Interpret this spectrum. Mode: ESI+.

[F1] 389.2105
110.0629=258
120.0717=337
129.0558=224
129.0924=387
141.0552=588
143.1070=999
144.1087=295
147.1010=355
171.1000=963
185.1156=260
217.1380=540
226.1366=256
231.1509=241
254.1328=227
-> By mass alone: 143.1070 C8H15O2+. No confident formula. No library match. Retention 2.4 min.

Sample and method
Species: Homo sapiens
Mass spectrometer: maXis
Sample: material: gastrointestinal mucosal biopsy or stool; method: organic extract, maXis
Study: Human dataset
Keywords: Human, Gastrointestinal tract
MassIVE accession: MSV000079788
